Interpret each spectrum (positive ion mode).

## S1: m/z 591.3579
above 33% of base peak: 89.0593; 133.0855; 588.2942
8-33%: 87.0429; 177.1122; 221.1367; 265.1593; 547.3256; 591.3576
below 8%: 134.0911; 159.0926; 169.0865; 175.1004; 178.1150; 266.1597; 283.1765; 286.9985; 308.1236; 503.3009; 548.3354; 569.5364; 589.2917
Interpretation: [M+H]+ of C26H54O14, probably HO-PEG13-OH, OCCOCCOCCOCCOCCOCCOCCOCCOCCOCCOCCOCCOCCO. Class: Organooxygen compounds. It comes off at 60 s.
Possible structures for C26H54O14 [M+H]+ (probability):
  85% HO-PEG13-OH, OCCOCCOCCOCCOCCOCCOCCOCCOCCOCCOCCOCCOCCO
  15% other
Annotated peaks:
  87.0429 C4H7O2+
  89.0593 C4H9O2+
  133.0855 C6H13O3+
  177.1122 C8H17O4+
  221.1367 C10H21O5+
  591.3576 C26H55O14+ (precursor)

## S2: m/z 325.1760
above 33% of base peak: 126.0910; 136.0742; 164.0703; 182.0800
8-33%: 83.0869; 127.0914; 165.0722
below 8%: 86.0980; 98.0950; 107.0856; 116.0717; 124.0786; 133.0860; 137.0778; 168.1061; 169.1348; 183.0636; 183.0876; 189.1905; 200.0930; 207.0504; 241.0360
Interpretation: Best ion formula, uncertain: C16H25N2O5+. This spectrum alone may not be enough to confirm it. It comes off at 61 s.
Annotated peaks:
  107.0856 C8H11+
  126.0910 C7H12NO+
  133.0860 C6H13O3+
  164.0703 C9H10NO2+
  182.0800 C9H12NO3+

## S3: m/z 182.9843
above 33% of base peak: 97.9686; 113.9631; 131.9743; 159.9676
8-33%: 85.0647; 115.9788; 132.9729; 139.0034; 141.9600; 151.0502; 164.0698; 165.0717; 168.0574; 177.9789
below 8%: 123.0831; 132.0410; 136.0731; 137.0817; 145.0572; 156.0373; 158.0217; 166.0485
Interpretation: Reads as inorganic or metal-containing ion. It comes off at 61 s.

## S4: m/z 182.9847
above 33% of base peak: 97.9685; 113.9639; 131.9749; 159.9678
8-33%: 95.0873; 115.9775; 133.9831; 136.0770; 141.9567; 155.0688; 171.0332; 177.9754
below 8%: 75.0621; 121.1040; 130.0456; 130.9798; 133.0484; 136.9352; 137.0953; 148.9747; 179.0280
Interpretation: Reads as inorganic or metal-containing ion. It comes off at 62 s.

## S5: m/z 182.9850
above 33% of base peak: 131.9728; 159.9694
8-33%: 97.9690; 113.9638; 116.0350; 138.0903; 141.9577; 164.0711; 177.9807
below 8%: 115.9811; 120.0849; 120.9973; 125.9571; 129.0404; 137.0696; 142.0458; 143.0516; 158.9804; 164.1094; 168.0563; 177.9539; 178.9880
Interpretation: Reads as inorganic or metal-containing ion. It comes off at 62 s.

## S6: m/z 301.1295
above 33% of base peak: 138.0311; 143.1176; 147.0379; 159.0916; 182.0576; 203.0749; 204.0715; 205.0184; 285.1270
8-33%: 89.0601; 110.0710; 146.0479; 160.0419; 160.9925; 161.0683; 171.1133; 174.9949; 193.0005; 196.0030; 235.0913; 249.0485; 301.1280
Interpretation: Low-mass fragments fit 159.0916 C10H11N2+, 143.1176 C7H15N2O+, 110.0710 C5H8N3+, 89.0601 C4H9O2+. Commonly read as 159.0916 (tryptophan immonium), 110.0710 (histidine immonium), 89.0601 (polyethylene glycol unit), though other structures fit. No confident formula. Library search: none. It comes off at 63 s.

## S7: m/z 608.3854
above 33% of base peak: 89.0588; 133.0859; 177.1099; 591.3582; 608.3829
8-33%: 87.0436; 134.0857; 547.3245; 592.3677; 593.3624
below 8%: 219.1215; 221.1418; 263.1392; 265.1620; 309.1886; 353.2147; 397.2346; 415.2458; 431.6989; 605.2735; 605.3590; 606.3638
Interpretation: [M+NH4]+ of C26H54O14, probably HO-PEG13-OH, OCCOCCOCCOCCOCCOCCOCCOCCOCCOCCOCCOCCOCCO. This scan alone may not settle the call. It comes off at 64 s.
Possible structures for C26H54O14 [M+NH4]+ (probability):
  79% HO-PEG13-OH, OCCOCCOCCOCCOCCOCCOCCOCCOCCOCCOCCOCCOCCO
  21% other
Annotated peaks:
  87.0436 C4H7O2+
  89.0588 C4H9O2+
  133.0859 C6H13O3+
  219.1215 C10H19O5+
  309.1886 C14H29O7+
  591.3582 C26H55O14+ (NH3 lost)
  608.3829 C26H58NO14+ (precursor)

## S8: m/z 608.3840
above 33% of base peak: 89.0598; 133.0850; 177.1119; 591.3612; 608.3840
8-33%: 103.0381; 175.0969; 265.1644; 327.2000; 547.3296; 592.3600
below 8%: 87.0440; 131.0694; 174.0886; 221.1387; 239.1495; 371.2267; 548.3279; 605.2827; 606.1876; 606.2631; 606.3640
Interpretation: Ion formula C26H58NO14+; adduct and structure open. Class: Organooxygen compounds. It comes off at 65 s.
Annotated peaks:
  87.0440 C4H7O2+
  89.0598 C4H9O2+
  103.0381 C4H7O3+
  131.0694 C6H11O3+
  133.0850 C6H13O3+
  175.0969 C8H15O4+
  177.1119 C8H17O4+
  221.1387 C10H21O5+
  265.1644 C12H25O6+
  327.2000 C14H31O8+
  371.2267 C16H35O9+
  547.3296 C24H51O13+ (C2H7NO lost)
  548.3279 C23H50NO13+ (C3H8O lost)
  608.3840 C26H58NO14+ (precursor)

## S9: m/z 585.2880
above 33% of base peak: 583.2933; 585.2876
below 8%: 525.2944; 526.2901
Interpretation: Best ion formula, uncertain: C24H50KO13+. This ion alone may not settle the call. It comes off at 66 s.

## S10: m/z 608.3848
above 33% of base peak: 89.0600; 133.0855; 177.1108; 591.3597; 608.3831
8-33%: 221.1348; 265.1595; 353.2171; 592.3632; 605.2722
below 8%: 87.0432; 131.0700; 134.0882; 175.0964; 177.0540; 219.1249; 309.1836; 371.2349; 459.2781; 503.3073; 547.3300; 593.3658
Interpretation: Ion formula C26H58NO14+; adduct and structure open. It comes off at 67 s.

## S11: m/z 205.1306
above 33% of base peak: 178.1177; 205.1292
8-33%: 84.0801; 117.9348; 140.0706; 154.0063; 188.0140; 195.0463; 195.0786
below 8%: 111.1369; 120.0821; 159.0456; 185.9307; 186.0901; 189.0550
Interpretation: Ion formula C10H18N2NaO+; adduct and structure open. This ion alone may not settle the call. It comes off at 68 s.

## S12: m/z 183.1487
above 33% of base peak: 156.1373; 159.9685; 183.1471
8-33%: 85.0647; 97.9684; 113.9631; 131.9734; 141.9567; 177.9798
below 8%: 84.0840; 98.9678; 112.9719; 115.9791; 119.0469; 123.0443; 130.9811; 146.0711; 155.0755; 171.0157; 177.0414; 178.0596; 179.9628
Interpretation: Ion C10H19N2O+, likely [M+H]+ of C10H18N2O; structure open. Much of the strong signal is not assigned to this ion. It comes off at 69 s.

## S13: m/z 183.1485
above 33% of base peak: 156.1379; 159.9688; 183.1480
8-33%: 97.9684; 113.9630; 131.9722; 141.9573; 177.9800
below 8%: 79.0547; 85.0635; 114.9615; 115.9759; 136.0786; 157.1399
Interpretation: Ion C10H19N2O+, likely [M+H]+ of C10H18N2O; structure open. It comes off at 69 s.

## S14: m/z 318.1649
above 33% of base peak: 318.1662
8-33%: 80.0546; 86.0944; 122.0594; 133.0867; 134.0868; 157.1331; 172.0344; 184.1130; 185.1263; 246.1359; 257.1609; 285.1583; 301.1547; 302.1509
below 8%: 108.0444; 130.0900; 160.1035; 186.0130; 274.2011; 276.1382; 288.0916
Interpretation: Low-mass fragments fit 157.1331 C8H17N2O+, 122.0594 C7H8NO+, 108.0444 C6H6NO+. No confident formula. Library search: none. It comes off at 73 s.

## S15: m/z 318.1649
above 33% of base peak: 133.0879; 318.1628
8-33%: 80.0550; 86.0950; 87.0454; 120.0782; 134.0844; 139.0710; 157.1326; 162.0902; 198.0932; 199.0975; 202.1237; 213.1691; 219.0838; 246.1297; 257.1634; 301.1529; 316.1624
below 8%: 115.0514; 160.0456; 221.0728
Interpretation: No confident formula. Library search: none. It comes off at 74 s.

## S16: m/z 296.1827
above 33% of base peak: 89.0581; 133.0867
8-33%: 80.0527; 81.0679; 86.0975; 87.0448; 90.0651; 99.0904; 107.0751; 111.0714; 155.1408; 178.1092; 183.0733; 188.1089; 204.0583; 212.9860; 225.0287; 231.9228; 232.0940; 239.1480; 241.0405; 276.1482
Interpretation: Best ion formula, uncertain: C14H27NNaO4+. This ion alone may not settle the call. It comes off at 74 s.

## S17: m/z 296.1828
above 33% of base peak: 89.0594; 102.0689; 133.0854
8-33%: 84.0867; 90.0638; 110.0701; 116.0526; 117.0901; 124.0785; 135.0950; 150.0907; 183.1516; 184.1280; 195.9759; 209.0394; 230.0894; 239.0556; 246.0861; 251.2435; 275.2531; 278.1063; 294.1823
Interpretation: Best ion formula, uncertain: C14H27NNaO4+. This ion alone may not settle the call. It comes off at 75 s.

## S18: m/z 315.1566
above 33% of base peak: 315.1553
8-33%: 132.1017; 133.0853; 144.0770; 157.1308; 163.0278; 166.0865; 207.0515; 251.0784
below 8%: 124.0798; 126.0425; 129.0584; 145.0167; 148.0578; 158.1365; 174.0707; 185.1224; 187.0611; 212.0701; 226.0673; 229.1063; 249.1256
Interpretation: Low-mass fragments fit 133.0853 C6H13O3+, 132.1017 C6H14NO2+. Commonly read as 133.0853 (polyethylene glycol unit), though other structures fit. No confident formula. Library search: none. It comes off at 75 s.

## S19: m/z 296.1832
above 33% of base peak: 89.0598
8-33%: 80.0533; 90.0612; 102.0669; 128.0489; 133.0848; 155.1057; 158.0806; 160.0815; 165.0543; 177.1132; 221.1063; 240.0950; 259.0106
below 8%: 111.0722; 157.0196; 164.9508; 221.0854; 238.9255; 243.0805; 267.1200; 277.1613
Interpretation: Low-mass fragments fit 158.0806 C7H12NO3+, 89.0598 C4H9O2+. Commonly read as 89.0598 (polyethylene glycol unit), though other structures fit. No confident formula. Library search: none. It comes off at 77 s.

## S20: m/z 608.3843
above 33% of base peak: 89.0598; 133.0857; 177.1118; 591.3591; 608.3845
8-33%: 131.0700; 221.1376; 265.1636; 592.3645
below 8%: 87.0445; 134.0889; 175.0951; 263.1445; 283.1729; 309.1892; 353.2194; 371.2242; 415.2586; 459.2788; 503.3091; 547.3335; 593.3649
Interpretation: [M+NH4]+ of C26H54O14, probably HO-PEG13-OH, OCCOCCOCCOCCOCCOCCOCCOCCOCCOCCOCCOCCOCCO. Class: Organooxygen compounds. It comes off at 78 s.
Possible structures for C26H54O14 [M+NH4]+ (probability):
  86% HO-PEG13-OH, OCCOCCOCCOCCOCCOCCOCCOCCOCCOCCOCCOCCOCCO
  14% other
Annotated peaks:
  87.0445 C4H7O2+
  89.0598 C4H9O2+
  131.0700 C6H11O3+
  133.0857 C6H13O3+
  175.0951 C8H15O4+
  177.1118 C8H17O4+
  221.1376 C10H21O5+
  265.1636 C12H25O6+
  309.1892 C14H29O7+
  459.2788 C20H43O11+
  591.3591 C26H55O14+ (NH3 lost)
  608.3845 C26H58NO14+ (precursor)

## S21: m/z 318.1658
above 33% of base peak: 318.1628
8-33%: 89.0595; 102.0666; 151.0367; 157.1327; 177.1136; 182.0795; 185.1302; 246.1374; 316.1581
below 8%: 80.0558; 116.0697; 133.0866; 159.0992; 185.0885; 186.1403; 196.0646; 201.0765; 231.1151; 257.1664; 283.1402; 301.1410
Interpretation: Low-mass fragments fit 116.0697 C5H10NO2+, 89.0595 C4H9O2+. Commonly read as 89.0595 (polyethylene glycol unit), though other structures fit. No confident formula. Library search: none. It comes off at 78 s.

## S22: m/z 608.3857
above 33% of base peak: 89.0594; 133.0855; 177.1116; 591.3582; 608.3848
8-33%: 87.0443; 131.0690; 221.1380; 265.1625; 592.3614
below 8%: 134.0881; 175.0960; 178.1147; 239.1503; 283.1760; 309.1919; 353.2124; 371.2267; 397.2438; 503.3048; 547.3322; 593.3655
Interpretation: [M+NH4]+ of C26H54O14, probably HO-PEG13-OH, OCCOCCOCCOCCOCCOCCOCCOCCOCCOCCOCCOCCOCCO. Class: Organooxygen compounds. It comes off at 78 s.
Possible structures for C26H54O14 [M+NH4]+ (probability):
  86% HO-PEG13-OH, OCCOCCOCCOCCOCCOCCOCCOCCOCCOCCOCCOCCOCCO
  14% other
Annotated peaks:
  87.0443 C4H7O2+
  89.0594 C4H9O2+
  131.0690 C6H11O3+
  133.0855 C6H13O3+
  175.0960 C8H15O4+
  177.1116 C8H17O4+
  221.1380 C10H21O5+
  371.2267 C16H35O9+
  547.3322 C24H51O13+ (C2H7NO lost)
  591.3582 C26H55O14+ (NH3 lost)
  608.3848 C26H58NO14+ (precursor)

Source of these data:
Source: Homo sapiens
Instrument: maXis
Study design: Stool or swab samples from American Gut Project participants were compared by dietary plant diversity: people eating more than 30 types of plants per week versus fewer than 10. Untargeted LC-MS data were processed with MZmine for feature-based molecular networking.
Treatment: diet with more than 30 types of plants
Method: maXis QTOF LC-MS
Study: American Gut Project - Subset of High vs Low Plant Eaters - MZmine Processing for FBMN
